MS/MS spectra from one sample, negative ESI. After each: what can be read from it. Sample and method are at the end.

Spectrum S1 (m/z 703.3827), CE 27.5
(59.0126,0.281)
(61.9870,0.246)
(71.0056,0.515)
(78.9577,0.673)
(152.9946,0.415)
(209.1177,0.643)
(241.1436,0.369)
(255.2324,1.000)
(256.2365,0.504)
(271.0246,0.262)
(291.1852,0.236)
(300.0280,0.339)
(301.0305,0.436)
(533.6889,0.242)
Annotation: Best ion formula, uncertain: C35H60O12P-.

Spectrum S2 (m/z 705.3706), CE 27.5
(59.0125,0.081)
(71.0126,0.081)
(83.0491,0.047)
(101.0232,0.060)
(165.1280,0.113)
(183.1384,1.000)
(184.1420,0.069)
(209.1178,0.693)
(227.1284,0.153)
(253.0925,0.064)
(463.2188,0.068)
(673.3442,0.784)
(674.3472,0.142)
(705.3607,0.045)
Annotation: Likely formula C34H58O15 ([M-H]-, ion C34H57O15-).
Assigned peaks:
165.1280 C11H17O-
183.1384 C11H19O2-
209.1178 C12H17O3-
227.1284 C12H19O4-
253.0925 C9H17O8-
463.2188 C21H35O11-
673.3442 C33H53O14- (CH4O lost)

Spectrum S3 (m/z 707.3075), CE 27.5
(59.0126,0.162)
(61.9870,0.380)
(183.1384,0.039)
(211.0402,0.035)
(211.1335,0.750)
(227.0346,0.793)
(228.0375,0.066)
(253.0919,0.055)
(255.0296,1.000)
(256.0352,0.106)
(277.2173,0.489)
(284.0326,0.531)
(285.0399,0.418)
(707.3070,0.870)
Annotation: Best ion formula, uncertain: C39H47O12-.
Assigned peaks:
211.1335 C12H19O3-
227.0346 C13H7O4-
277.2173 C18H29O2-
284.0326 C15H8O6-•
285.0399 C15H9O6-
707.3070 C39H47O12- precursor

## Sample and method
Study organism: Albizia julibrissin
Acquired on: Q Exactive
Project: Reference metabolome of Albizia julibrissin, several tissues, redundant spectra removed
